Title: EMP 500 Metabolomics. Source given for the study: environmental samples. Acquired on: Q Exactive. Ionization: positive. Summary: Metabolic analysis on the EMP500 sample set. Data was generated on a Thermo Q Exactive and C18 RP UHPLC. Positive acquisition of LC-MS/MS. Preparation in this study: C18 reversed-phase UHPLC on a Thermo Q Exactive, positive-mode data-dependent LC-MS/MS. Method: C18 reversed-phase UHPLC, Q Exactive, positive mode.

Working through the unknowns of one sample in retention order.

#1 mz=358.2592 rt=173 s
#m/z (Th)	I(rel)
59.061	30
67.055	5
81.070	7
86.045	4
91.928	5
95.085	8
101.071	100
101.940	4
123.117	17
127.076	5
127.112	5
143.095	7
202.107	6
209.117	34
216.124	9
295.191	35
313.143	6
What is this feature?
Ion formula probably C19H36NO5+. This scan alone may not settle the call. Some main peaks are unassigned, so the spectrum may be mixed.

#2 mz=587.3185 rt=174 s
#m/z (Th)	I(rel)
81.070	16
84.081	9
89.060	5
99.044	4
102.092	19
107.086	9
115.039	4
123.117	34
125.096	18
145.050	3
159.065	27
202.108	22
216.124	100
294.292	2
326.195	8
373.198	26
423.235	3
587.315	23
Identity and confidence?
By mass alone: 123.117 C9H15+, 107.086 C8H11+, 84.081 C5H10N+, 81.070 C6H9+. No formula scored well. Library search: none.

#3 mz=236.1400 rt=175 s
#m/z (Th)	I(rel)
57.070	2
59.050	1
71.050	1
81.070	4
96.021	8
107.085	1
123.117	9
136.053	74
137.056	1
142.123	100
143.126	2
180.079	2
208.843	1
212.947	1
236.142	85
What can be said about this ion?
Ion formula probably C11H23ClNO2+. This scan alone may not settle the call. Confidence 0.65.
Ranked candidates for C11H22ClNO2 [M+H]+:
- CC1(C)CC(O)CC(C)(C)N1OCCCl (in silico) 10%
- none of these 90%
Peaks:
- 236.142 precursor
- 142.123 C8H16NO+ loss of C3H7ClO
- 136.053 C5H11ClNO+
- 123.117 C9H15+
- 96.021 C2H7ClNO+

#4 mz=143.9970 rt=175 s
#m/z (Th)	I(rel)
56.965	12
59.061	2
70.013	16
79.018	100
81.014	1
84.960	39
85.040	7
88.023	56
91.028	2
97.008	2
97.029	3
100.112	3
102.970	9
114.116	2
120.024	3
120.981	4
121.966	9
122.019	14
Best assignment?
By mass alone: 79.018 C5H3O+. No formula scored well. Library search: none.

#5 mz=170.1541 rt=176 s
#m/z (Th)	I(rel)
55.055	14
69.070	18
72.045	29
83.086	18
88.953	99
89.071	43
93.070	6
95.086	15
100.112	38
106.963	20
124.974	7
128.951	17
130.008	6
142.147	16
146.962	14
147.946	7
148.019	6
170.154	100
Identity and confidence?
Likely formula C10H19NO ([M+H]+, ion C10H20NO+).

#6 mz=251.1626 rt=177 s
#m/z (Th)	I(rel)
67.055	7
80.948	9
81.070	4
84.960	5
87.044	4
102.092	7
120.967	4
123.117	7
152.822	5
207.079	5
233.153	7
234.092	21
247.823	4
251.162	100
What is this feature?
Losses from the precursor: H2O to 233.153. By mass alone: 123.117 C9H15+, 87.044 C4H7O2+, 81.070 C6H9+, 67.055 C5H7+. No formula scored well. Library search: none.

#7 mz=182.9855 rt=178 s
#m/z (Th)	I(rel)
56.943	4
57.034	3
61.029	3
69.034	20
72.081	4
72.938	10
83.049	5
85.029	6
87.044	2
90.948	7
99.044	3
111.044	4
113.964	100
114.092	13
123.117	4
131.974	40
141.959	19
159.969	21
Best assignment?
Likely inorganic or metal-containing ion. Confidence 0.80.

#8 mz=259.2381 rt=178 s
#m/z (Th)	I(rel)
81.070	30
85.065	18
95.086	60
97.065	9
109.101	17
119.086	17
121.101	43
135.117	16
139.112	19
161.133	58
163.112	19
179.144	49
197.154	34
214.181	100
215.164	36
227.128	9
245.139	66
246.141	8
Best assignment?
Likely formula C14H30N2O2 ([M+H]+, ion C14H31N2O2+). This scan alone may not settle the call. Confidence 0.75.
Peaks:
- 214.181 C12H24NO2+ loss of C2H7N
- 139.112 C9H15O+
- 135.117 C10H15+
- 121.101 C9H13+
- 119.086 C9H11+
- 109.101 C8H13+
- 97.065 C6H9O+
- 95.086 C7H11+
- 85.065 C5H9O+
- 81.070 C6H9+

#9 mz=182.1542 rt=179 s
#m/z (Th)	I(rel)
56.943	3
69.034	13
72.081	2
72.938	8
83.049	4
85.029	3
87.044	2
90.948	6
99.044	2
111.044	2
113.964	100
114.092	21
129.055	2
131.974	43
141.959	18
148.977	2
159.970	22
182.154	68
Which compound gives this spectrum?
Ion formula probably C11H20NO+. Another ion of the same compound would help confirm this. Some main peaks are unassigned, so the spectrum may be mixed.

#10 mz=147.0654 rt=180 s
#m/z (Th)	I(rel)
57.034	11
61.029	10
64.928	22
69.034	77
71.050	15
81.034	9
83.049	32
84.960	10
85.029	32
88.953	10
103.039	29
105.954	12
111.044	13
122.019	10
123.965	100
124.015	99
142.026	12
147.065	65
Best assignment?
Ion formula C6H11O4+; adduct and structure open.

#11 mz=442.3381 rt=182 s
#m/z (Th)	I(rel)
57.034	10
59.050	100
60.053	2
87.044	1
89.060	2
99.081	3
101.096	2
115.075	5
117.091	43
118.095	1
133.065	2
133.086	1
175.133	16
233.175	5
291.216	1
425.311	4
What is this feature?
[M+NH4]+ of C21H44O8, probably PPG (7), CC(O)COC(C)COC(C)COC(C)COC(C)COC(C)COC(C)CO. Class: Organooxygen compounds. Confidence 0.86.
Ranked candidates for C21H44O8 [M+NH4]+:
- PPG (7), CC(O)COC(C)COC(C)COC(C)COC(C)COC(C)COC(C)CO 86%
- CC(O)COCC(C)OCC(C)OCC(C)OCC(C)OCC(C)OCC(C)O 3%
- none of these 11%
Peaks:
- 233.175 C12H25O4+
- 175.133 C9H19O3+
- 117.091 C6H13O2+
- 115.075 C6H11O2+
- 59.050 C3H7O+
- 57.034 C3H5O+

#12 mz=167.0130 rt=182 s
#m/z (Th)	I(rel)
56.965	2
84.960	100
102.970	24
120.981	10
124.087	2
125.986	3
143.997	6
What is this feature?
Likely inorganic or metal-containing ion. Confidence 0.80.

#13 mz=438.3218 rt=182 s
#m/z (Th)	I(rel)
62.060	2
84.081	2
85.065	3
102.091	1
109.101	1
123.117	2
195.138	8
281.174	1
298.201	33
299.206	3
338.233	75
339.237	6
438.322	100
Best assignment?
Ion formula probably C25H44NO5+. This scan alone may not settle the call. Confidence 0.80.
Peaks:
- 438.322 precursor
- 338.233 C19H32NO4+
- 298.201 C16H28NO4+
- 195.138 C12H19O2+

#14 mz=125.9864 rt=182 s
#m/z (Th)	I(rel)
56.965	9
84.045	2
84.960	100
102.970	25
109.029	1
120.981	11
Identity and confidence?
Reads as calcium adduct ion (CaC3H4NO2+). Confidence 0.65.

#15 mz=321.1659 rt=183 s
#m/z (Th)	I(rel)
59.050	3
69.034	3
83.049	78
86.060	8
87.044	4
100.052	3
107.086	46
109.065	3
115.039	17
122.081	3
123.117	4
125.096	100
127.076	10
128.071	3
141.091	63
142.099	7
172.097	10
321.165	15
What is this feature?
Likely formula C13H21NO7 ([M+NH4]+, ion C13H25N2O7+). Another ion of the same compound would help confirm this. Confidence 0.74.
Peaks:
- 321.165 precursor
- 172.097 C8H14NO3+
- 141.091 C8H13O2+
- 127.076 C7H11O2+
- 125.096 C8H13O+
- 115.039 C5H7O3+
- 107.086 C8H11+
- 86.060 C4H8NO+
- 83.049 C5H7O+

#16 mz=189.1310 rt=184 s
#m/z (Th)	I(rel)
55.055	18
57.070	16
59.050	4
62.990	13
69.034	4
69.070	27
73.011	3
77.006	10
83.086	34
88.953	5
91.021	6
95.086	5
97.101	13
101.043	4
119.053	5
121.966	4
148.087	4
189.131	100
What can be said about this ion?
Likely formula C10H20OS ([M+H]+, ion C10H21OS+). Confidence 0.73.
Ranked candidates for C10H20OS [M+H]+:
- CCCCCCCCCC=S=O (in silico) 15%
- none of these 85%
Peaks:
- 189.131 precursor
- 119.053 C5H11OS+ loss of C5H10
- 101.043 C5H9S+ loss of C5H12O
- 97.101 C7H13+ loss of C3H8OS
- 95.086 C7H11+ loss of C3H10OS
- 91.021 C3H7OS+ loss of C7H14
- 83.086 C6H11+
- 77.006 C2H5OS+
- 73.011 C3H5S+
- 69.070 C5H9+
- 69.034 C4H5O+
- 62.990 CH3OS+
- 59.050 C3H7O+
- 57.070 C4H9+
- 55.055 C4H7+

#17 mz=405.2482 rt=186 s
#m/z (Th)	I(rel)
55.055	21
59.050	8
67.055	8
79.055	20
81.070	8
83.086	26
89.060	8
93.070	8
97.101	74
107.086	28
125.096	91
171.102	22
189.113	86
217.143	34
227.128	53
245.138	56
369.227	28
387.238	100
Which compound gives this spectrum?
Ion formula probably C20H37O8+.
Peaks:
- 387.238 C20H35O7+ loss of H2O
- 369.227 C20H33O6+ loss of 2 H2O
- 245.138 C12H21O5+
- 227.128 C12H19O4+
- 217.143 C11H21O4+
- 189.113 C9H17O4+
- 171.102 C9H15O3+
- 125.096 C8H13O+
- 107.086 C8H11+
- 97.101 C7H13+
- 93.070 C7H9+
- 89.060 C4H9O2+
- 83.086 C6H11+
- 81.070 C6H9+
- 79.055 C6H7+
- 67.055 C5H7+
- 59.050 C3H7O+
- 55.055 C4H7+

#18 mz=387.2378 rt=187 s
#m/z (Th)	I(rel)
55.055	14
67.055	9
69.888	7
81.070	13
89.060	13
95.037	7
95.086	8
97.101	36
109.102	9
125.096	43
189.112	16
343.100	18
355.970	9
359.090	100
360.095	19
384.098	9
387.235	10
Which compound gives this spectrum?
Ion formula C20H35O7+; adduct and structure open. This scan alone may not settle the call.

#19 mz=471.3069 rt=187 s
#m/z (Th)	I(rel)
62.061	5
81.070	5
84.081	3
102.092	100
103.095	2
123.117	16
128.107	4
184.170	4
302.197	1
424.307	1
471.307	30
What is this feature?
Ion formula probably C24H43N2O7+. Confidence 0.80.
Peaks:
- 471.307 precursor
- 128.107 C7H14NO+
- 123.117 C9H15+
- 102.092 C5H12NO+
- 81.070 C6H9+
- 62.061 C2H8NO+

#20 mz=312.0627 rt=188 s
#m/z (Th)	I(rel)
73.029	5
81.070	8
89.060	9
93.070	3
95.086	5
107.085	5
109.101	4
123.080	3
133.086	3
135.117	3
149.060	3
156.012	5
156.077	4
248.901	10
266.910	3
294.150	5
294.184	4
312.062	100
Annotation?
By mass alone: 109.101 C8H13+, 107.085 C8H11+, 95.086 C7H11+, 93.070 C7H9+, 89.060 C4H9O2+, 81.070 C6H9+, 73.029 C3H5O2+. Commonly read as 89.060 (polyethylene glycol unit), though other structures fit. No formula scored well. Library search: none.

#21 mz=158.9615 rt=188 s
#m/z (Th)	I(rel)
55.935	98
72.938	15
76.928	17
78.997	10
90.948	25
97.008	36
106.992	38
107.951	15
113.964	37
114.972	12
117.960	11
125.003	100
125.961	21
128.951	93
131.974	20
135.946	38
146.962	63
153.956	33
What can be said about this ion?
Likely inorganic or metal-containing ion. Confidence 0.80.

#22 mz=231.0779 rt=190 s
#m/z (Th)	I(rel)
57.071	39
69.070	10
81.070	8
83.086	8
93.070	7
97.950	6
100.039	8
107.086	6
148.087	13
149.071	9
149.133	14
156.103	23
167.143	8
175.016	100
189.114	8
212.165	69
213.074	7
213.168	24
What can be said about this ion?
Ion formula probably C10H16O4P+. This scan alone may not settle the call.

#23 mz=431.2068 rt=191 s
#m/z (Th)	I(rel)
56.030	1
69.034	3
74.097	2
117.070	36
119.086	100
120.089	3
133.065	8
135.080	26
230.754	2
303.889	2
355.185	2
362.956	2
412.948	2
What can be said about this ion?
Ion formula probably C24H31O7+. Confidence 0.63.
Peaks:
- 135.080 C9H11O+
- 133.065 C9H9O+
- 119.086 C9H11+
- 117.070 C9H9+

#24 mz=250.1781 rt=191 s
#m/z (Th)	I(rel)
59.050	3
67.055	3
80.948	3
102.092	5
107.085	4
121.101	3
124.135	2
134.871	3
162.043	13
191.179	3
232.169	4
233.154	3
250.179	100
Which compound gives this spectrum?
Ion formula C13H25NNaO2+; adduct and structure open. Another ion of the same compound would help confirm this.

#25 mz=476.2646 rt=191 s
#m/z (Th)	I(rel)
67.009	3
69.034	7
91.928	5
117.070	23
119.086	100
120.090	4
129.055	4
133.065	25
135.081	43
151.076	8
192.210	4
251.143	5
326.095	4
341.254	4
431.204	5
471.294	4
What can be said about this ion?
Ranked ion formulas (unconfirmed): C26H38NO7+ (74% of fragment height). Under C26H38NO7+: assigned ions: 431.204 C24H31O7+, 251.143 C18H19O+, 151.076 C9H11O2+, 135.081 C9H11O+, 133.065 C9H9O+, 129.055 C6H9O3+, 119.086 C9H11+, 117.070 C9H9+, 69.034 C4H5O+. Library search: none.
